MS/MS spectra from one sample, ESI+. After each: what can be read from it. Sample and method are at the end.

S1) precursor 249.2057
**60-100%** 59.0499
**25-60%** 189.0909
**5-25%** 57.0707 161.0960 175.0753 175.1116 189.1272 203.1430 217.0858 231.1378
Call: C13H29O4+; most likely C13H28O4 as [M+H]+. No structure assigned. Retention time: 440 s.

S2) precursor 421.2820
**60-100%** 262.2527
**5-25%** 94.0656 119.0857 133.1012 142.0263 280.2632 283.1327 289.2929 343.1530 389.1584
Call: Neutral losses: C2H8NO4P to 280.2632. Low-mass fragments fit 133.1012 C10H13+, 119.0857 C9H11+, 94.0656 C6H8N+. No confident formula. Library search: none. Retention time: 445 s.

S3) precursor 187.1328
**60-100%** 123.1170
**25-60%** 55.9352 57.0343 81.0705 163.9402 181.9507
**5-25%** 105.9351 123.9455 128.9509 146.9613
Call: Ion formula C10H19O3+; adduct and structure open. May be an in-source fragment. Retention time: 463 s.

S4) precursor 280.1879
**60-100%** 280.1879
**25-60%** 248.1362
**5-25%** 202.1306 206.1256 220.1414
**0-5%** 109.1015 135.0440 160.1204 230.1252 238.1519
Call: Ion formula C14H27NNaO3+; adduct and structure open. This ion alone may not settle the call. Retention time: 490 s.

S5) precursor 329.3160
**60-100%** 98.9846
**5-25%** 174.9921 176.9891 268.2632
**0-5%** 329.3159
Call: C19H41N2O2+; most likely C19H40N2O2 as [M+H]+. No structure assigned. Some main peaks are unassigned, so the spectrum may be mixed. Retention time: 500 s.

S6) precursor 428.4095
**60-100%** 185.1536 [C11H21O2+] 428.4096 [C26H54NO3+ precursor]
**25-60%** 270.2789 [C17H36NO+]
**5-25%** 88.0762 [C4H10NO+]
**0-5%** 57.0707 [C4H9+] 70.0658 71.0862 102.0918 [C5H12NO+] 288.2893
Call: Best ion formula, uncertain: C26H54NO3+. Estimated probability 0.59. Retention time: 569 s.

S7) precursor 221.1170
**60-100%** 161.0960 [C11H13O+ loss of C2H4O2] 165.0546 [C9H9O3+ loss of C4H8] 179.1065 [C11H15O2+ loss of C2H2O] 221.1171 [C13H17O3+ precursor]
**5-25%** 57.0707 [C4H9+] 95.0860 [C7H11+] 133.1012 [C10H13+ loss of C3H4O3] 161.1323 175.1117 [C12H15O+ loss of CH2O2] 203.1065 [C13H15O2+ loss of H2O]
Call: C13H17O3+; most likely C13H16O3 as [M+H]+. No structure assigned. Estimated probability 0.78. Retention time: 581 s.
Ranked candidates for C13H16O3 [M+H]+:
0.29 CC(=O)C=CC12OC1(C)C=CC(=O)C2(C)C
0.05 7-tert-butyl-1-oxaspiro[4.5]deca-6,9-diene-2,8-dione, CC(C)(C)C1=CC2(C=CC1=O)CCC(=O)O2
0.66 not listed

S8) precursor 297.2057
**60-100%** 195.1742 [C13H23O+] 265.1795 283.1901 [C16H27O4+ loss of CH2] 297.2056 [C17H29O4+ precursor]
**25-60%** 81.0704 [C6H9+] 95.0859 [C7H11+] 109.1014 [C8H13+] 121.1013 [C9H13+] 223.1690 [C14H23O2+ loss of C3H6O2] 237.1846 [C15H25O2+ loss of C2H4O2]
Call: Best ion formula, uncertain: C17H29O4+. Estimated probability 0.80. Retention time: 584 s.

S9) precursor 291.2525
**60-100%** 89.0602
**25-60%** 57.0707 [C4H9+] 71.0862 [C5H11+] 85.1017 [C6H13+] 151.0964 [C6H15O4+]
**5-25%** 83.0860 [C6H11+] 95.0859 [C7H11+] 109.1015 [C8H13+] 121.1013 [C9H13+] 133.0859
Call: Tentatively 2-[2-(2-decoxyethoxy)ethoxy]ethanol, CCCCCCCCCCOCCOCCOCCO or a related isomer (C16H34O4, [M+H]+). Likely class: Organooxygen compounds. Estimated probability 0.67. Retention time: 584 s.
Ranked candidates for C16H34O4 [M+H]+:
0.67 2-[2-(2-decoxyethoxy)ethoxy]ethanol, CCCCCCCCCCOCCOCCOCCO
0.07 2-[2-(2-decan-2-yloxyethoxy)ethoxy]ethanol, CCCCCCCCC(C)OCCOCCOCCO
0.26 not listed

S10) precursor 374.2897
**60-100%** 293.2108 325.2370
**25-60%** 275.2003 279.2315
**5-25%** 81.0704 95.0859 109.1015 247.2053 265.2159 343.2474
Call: C20H40NO5+; most likely C20H36O5 as [M+NH4]+. No structure assigned. Retention time: 601 s.

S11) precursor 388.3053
**60-100%** 293.2472
**25-60%** 81.0704 [C6H9+] 95.0860 [C7H11+] 109.1015 [C8H13+] 261.2211 [C18H29O+] 289.2158 307.2265 325.2368 339.2526
**5-25%** 123.1170 [C9H15+]
Call: C21H42NO5+; most likely C21H38O5 as [M+NH4]+. No structure assigned. Estimated probability 0.99. Retention time: 624 s.

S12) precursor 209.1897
**60-100%** 209.1898 [C14H25O+ precursor]
**25-60%** 69.0705 [C5H9+] 95.0860 [C7H11+] 109.1015 [C8H13+] 117.9597 121.1013 [C9H13+ loss of C5H12O] 135.1168 [C10H15+ loss of C4H10O] 191.1793 [C14H23+ loss of H2O]
**5-25%** 81.0704 [C6H9+] 83.0861 [C6H11+]
Call: C14H25O+; most likely C14H26O2 as [M+H-H2O]+. No structure assigned. Likely class: Fatty Acyls. Estimated probability 0.88. Retention time: 639 s.

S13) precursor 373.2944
**60-100%** 291.2316
**25-60%** 121.1013 [C9H13+] 323.2578
**5-25%** 81.0704 [C6H9+] 93.0703 [C7H9+] 95.0860 [C7H11+] 107.0858 [C8H11+] 109.1015 [C8H13+] 135.1168 [C10H15+] 263.2365
Call: C21H41O5+; most likely C21H40O5 as [M+H]+. No structure assigned. Likely class: Fatty Acyls. Estimated probability 0.99. Retention time: 641 s.

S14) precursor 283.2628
**60-100%** 57.0707 [C4H9+] 69.0706 [C5H9+] 81.0704 [C6H9+] 83.0861 [C6H11+] 95.0860 [C7H11+] 97.1016 [C7H13+] 109.1015 [C8H13+] 121.1014 [C9H13+] 135.1169 [C10H15+] 205.1950 [C15H25+ loss of C3H10O2]
Call: C18H35O2+; most likely C18H34O2 as [M+H]+. No structure assigned. Estimated probability 0.78. Retention time: 647 s.

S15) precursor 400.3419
**60-100%** 305.2834 333.2786
**25-60%** 69.0706 [C5H9+] 81.0705 [C6H9+] 83.0860 [C6H11+] 95.0860 [C7H11+] 109.1015 [C8H13+] 123.1170 [C9H15+] 155.1066 [C9H15O2+] 369.2995
Call: C23H46NO4+; most likely C23H42O4 as [M+NH4]+. No structure assigned. Estimated probability 0.94. Retention time: 649 s.

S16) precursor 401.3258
**60-100%** 319.2629
**25-60%** 95.0859 [C7H11+] 121.1013 [C9H13+] 351.2889
**5-25%** 69.0705 [C5H9+] 81.0705 [C6H9+] 109.1015 [C8H13+] 135.1168 [C10H15+] 291.2676 345.2420
Call: C23H45O5+; most likely C23H44O5 as [M+H]+. No structure assigned. Estimated probability 0.99. Retention time: 665 s.

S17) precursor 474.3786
**60-100%** 333.2789 343.2632 [C23H35O2+] 361.2736 375.2894 [C24H39O3+ loss of C2H13NO3] 393.3003 [C24H41O4+ loss of C2H11NO2] 407.3151 443.3357
**25-60%** 95.0860 [C7H11+] 121.1014 [C9H13+] 365.3050 [C23H41O3+]
Call: C26H52NO6+; most likely C26H48O6 as [M+NH4]+. No structure assigned. Estimated probability 0.78. Retention time: 674 s.

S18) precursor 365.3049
**60-100%** 69.0705 [C5H9+] 83.0861 [C6H11+]
**25-60%** 55.0550 [C4H7+] 81.0704 [C6H9+] 95.0860 [C7H11+] 97.1016 [C7H13+] 109.1015 [C8H13+] 135.1168 [C10H15+] 305.2840 [C21H37O+ loss of C2H4O2] 333.2785
Call: Tentatively the lipid FA 22:2;O2 methyl ester (C23H42O4, [M+H-H2O]+). Estimated probability 0.54. Retention time: 674 s.

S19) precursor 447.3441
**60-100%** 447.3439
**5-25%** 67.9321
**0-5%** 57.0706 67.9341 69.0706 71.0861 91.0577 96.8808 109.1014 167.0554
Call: Low-mass fragments fit 109.1014 C8H13+, 71.0861 C5H11+. No confident formula. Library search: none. Retention time: 678 s.

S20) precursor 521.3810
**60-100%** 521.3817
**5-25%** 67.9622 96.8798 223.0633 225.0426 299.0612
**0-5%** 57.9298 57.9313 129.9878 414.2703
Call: No confident formula. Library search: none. Retention time: 697 s.

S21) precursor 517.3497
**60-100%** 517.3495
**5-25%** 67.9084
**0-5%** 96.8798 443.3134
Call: Best ion formula, uncertain: C26H54KO7+. This ion alone may not settle the call. Retention time: 704 s.

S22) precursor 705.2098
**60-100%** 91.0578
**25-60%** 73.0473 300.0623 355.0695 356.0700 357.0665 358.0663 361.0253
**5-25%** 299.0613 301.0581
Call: No confident formula. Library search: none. Retention time: 711 s.

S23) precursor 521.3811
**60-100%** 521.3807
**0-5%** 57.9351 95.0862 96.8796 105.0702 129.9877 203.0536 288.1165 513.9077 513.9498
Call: Ion formula C29H54NaO6+; adduct and structure open. This ion alone may not settle the call. Retention time: 732 s.

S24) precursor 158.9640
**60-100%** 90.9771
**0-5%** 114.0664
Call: Reads as inorganic or metal-containing ion. Estimated probability 0.65. Retention time: 741 s.

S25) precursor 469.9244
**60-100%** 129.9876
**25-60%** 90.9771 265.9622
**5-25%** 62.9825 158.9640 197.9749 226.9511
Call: Reads as inorganic or metal-containing ion. Estimated probability 0.80. Retention time: 808 s.

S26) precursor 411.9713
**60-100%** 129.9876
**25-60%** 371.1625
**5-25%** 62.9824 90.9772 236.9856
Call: Reads as inorganic or metal-containing ion. Estimated probability 0.80. Retention time: 814 s.

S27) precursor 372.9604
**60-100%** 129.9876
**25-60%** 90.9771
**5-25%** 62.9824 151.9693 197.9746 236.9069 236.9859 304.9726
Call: Reads as inorganic or metal-containing ion. Estimated probability 0.80. Retention time: 818 s.

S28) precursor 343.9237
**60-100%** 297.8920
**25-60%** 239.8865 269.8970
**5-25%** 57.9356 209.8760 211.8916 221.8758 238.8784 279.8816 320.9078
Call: Reads as inorganic or metal-containing ion. Estimated probability 0.80. Retention time: 849 s.

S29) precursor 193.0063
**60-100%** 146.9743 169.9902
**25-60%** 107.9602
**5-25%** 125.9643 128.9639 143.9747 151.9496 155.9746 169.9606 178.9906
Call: Reads as inorganic or metal-containing ion. Estimated probability 0.80. Retention time: 856 s.

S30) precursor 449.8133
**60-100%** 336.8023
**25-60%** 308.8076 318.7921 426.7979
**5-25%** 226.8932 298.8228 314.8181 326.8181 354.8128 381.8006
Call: Reads as inorganic or metal-containing ion. Estimated probability 0.80. Retention time: 874 s.

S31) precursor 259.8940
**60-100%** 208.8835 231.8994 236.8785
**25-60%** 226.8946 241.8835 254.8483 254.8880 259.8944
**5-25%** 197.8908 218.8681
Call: Reads as inorganic or metal-containing ion. Estimated probability 0.80. Retention time: 899 s.

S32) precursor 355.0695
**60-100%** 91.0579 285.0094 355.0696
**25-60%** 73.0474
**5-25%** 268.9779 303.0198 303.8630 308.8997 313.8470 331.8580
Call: Reads as siloxane background ion. Estimated probability 0.95. Retention time: 917 s.

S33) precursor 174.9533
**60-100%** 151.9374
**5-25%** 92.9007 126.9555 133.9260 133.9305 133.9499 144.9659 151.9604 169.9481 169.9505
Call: Reads as inorganic or metal-containing ion. Estimated probability 0.80. Retention time: 954 s.

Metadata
Source given for the study: environmental samples
Study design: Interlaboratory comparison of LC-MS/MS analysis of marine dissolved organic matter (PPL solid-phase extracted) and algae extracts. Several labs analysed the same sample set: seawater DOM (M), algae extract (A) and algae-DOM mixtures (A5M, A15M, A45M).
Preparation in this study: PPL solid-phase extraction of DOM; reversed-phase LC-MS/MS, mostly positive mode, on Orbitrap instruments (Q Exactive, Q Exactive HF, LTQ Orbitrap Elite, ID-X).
This injection: extract: PPL solid-phase extraction; method: laboratory 9; material: marine dissolved organic matter, PPL extract
Study: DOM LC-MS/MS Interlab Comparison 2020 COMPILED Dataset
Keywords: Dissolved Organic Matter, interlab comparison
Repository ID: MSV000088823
